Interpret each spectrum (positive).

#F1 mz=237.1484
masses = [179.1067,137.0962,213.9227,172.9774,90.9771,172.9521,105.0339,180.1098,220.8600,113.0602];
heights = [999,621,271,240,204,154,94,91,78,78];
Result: Composition C14H21O3+; not identified further. This scan alone may not settle the call. Estimated probability 0.95. Eluted at 3.0 min.
Annotated peaks: 179.1067 C11H15O2+ | 137.0962 C9H13O+ | 113.0602 C6H9O2+ | 105.0339 C7H5O+

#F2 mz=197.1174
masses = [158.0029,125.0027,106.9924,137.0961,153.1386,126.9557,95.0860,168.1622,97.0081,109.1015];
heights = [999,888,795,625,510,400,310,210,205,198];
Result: Tentative composition C11H17O3+. This scan alone may not settle the call. Some main peaks are unassigned, so the spectrum may be mixed. Eluted at 3.0 min.

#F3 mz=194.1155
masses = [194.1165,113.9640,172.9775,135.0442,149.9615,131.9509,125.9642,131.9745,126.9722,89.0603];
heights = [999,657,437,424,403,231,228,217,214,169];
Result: Likely inorganic or metal-containing ion. This scan alone may not settle the call. Estimated probability 0.78. Eluted at 3.1 min.

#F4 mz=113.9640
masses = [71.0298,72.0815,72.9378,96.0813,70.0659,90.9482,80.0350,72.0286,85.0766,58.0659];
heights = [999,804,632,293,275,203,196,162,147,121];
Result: Likely iron adduct ion: FeC2H4NO+. This scan alone may not settle the call. Estimated probability 0.95. Eluted at 3.1 min.

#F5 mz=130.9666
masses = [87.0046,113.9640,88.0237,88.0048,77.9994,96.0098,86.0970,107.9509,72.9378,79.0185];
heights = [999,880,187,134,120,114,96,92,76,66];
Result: Likely iron adduct ion: FeC2H5NO2+. This scan alone may not settle the call. Estimated probability 0.95. Eluted at 3.1 min.

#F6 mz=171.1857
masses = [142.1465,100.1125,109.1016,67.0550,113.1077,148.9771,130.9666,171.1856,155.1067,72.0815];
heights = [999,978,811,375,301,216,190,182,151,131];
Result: Likely formula C10H22N2 ([M+H]+, ion C10H23N2+). Estimated probability 0.84. Eluted at 3.1 min.
Annotated peaks: 171.1856 precursor | 113.1077 C6H13N2+ | 100.1125 C6H14N+ | 72.0815 C4H10N+ | 67.0550 C5H7+

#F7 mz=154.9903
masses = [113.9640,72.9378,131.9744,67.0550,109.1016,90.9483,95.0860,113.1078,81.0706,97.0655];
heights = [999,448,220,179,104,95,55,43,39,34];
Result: Likely iron adduct ion: FeC4H7N2O+. Estimated probability 0.94. Eluted at 3.1 min.

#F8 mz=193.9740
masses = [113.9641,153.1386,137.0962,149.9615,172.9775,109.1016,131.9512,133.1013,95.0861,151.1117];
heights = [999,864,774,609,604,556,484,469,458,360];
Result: Likely inorganic or metal-containing ion. Estimated probability 0.80. Eluted at 3.1 min.

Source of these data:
Mass spectrometer: Q Exactive
Study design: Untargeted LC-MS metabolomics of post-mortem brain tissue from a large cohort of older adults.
Run type: blank
Title: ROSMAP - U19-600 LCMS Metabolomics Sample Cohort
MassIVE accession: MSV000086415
